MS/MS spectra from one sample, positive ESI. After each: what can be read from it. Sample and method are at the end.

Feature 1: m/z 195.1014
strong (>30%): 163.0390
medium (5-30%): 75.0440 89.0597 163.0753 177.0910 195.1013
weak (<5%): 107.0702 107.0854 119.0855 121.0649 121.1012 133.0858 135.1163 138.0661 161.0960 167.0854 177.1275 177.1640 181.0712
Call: Likely formula C11H14O3 ([M+H]+, ion C11H15O3+). Some main peaks are unassigned, so the spectrum may be mixed. Retention time: 19.1 min.

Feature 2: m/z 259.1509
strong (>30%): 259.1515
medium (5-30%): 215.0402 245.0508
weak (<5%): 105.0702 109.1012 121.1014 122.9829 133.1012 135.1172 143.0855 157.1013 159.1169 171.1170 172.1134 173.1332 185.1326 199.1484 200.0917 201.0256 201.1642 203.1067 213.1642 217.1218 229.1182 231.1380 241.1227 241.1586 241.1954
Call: Small ions: 173.1332 C13H17+, 171.1170 C13H15+, 159.1169 C12H15+, 157.1013 C12H13+, 143.0855 C11H11+, 135.1172 C10H15+, 133.1012 C10H13+, 121.1014 C9H13+, 109.1012 C8H13+, 105.0702 C8H9+. No confident formula. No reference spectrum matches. Retention time: 18.9 min.

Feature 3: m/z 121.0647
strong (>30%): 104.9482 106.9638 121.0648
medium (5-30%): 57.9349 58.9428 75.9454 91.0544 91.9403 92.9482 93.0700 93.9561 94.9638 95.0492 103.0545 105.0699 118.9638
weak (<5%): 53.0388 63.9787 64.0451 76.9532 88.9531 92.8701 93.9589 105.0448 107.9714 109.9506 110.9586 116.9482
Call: Ion formula probably C8H9O+. Some main peaks are unassigned, so the spectrum may be mixed. Retention time: 19.0 min.

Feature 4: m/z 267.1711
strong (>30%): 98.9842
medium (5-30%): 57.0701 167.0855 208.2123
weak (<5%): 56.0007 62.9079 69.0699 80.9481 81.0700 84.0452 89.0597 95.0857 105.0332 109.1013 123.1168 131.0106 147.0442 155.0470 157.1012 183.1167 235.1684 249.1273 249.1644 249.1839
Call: [M+H]+ of C12H27O4P, probably Tributyl phosphate, CCCCOP(=O)(OCCCC)OCCCC. Class: Organic phosphoric acids and derivatives. Confidence 0.78. Retention time: 19.1 min.
Possible structures for C12H27O4P [M+H]+ (probability): Tributyl phosphate, CCCCOP(=O)(OCCCC)OCCCC 78%; none of these 22%
Peaks: m/z 98.9842 H4O4P+; m/z 95.0857 C7H11+; m/z 57.0701 C4H9+ (piece *CCCC)

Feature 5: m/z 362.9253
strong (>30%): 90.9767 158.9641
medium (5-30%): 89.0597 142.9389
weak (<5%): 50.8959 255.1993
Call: Reads as salt cluster ion (C5H5O10Na6+). Confidence 0.94. Retention time: 19.4 min.

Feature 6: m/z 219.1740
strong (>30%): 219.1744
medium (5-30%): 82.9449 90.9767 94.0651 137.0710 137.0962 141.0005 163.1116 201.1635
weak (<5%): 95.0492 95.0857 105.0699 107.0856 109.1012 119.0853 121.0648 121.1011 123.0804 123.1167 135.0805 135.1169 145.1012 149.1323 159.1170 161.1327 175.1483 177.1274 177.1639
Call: Composition C15H23O+; not identified further. Confidence 0.99. Retention time: 19.2 min.
Peaks: m/z 219.1744 precursor; m/z 201.1635 C15H21+; m/z 177.1639 C13H21+; m/z 177.1274 C12H17O+; m/z 175.1483 C13H19+; m/z 163.1116 C11H15O+; m/z 161.1327 C12H17+; m/z 159.1170 C12H15+; m/z 149.1323 C11H17+; m/z 145.1012 C11H13+; m/z 137.0962 C9H13O+; m/z 135.1169 C10H15+; m/z 135.0805 C9H11O+; m/z 123.1167 C9H15+; m/z 123.0804 C8H11O+; m/z 121.1011 C9H13+; m/z 121.0648 C8H9O+; m/z 119.0853 C9H11+; m/z 109.1012 C8H13+; m/z 107.0856 C8H11+; m/z 105.0699 C8H9+; m/z 95.0857 C7H11+; m/z 95.0492 C6H7O+

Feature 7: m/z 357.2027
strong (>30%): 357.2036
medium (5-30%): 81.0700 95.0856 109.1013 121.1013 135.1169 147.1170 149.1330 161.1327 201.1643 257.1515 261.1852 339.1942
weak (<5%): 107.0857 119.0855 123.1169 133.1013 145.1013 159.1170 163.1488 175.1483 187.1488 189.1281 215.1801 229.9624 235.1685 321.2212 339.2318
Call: Ion formula probably C20H30NaO4+. Confidence 0.59. Retention time: 18.9 min.
Peaks: m/z 357.2036 precursor; m/z 339.1942 C20H28NaO3+; m/z 261.1852 C17H25O2+; m/z 257.1515 C15H22NaO2+; m/z 215.1801 C16H23+; m/z 201.1643 C15H21+; m/z 189.1281 C13H17O+; m/z 187.1488 C14H19+; m/z 175.1483 C13H19+; m/z 163.1488 C12H19+; m/z 161.1327 C12H17+; m/z 159.1170 C12H15+; m/z 149.1330 C11H17+; m/z 147.1170 C11H15+; m/z 145.1013 C11H13+; m/z 135.1169 C10H15+; m/z 133.1013 C10H13+; m/z 123.1169 C9H15+; m/z 121.1013 C9H13+; m/z 119.0855 C9H11+; m/z 109.1013 C8H13+; m/z 107.0857 C8H11+; m/z 95.0856 C7H11+; m/z 81.0700 C6H9+

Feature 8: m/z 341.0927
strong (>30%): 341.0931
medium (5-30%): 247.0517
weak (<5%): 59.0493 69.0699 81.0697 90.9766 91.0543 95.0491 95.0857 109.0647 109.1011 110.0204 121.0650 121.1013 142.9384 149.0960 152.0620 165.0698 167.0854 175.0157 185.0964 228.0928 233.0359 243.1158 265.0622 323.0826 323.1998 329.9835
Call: Likely formula C19H17O4P ([M+H]+, ion C19H18O4P+). Confidence 0.82. Retention time: 19.1 min.
Possible structures for C19H17O4P [M+H]+ (probability): (4-methylphenyl) diphenyl phosphate, Cc1ccc(OP(=O)(Oc2ccccc2)Oc2ccccc2)cc1 30%; Diphenylcresyl phosphate, Cc1ccccc1OP(=O)(Oc1ccccc1)Oc1ccccc1 19%; none of these 51%
Peaks: m/z 341.0931 precursor; m/z 323.0826 C19H16O3P+; m/z 265.0622 C13H14O4P+; m/z 247.0517 C13H12O3P+; m/z 243.1158 C19H15+; m/z 233.0359 C12H10O3P+; m/z 228.0928 C18H12+•; m/z 185.0964 C13H13O+; m/z 175.0157 C6H8O4P+; m/z 167.0854 C13H11+; m/z 165.0698 C13H9+; m/z 152.0620 C12H8+•; m/z 149.0960 C10H13O+; m/z 121.1013 C9H13+; m/z 121.0650 C8H9O+; m/z 109.0647 C7H9O+; m/z 95.0857 C7H11+; m/z 95.0491 C6H7O+; m/z 91.0543 C7H7+; m/z 81.0697 C6H9+; m/z 69.0699 C5H9+; m/z 59.0493 C3H7O+

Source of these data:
Acquired on: Q Exactive HF
Study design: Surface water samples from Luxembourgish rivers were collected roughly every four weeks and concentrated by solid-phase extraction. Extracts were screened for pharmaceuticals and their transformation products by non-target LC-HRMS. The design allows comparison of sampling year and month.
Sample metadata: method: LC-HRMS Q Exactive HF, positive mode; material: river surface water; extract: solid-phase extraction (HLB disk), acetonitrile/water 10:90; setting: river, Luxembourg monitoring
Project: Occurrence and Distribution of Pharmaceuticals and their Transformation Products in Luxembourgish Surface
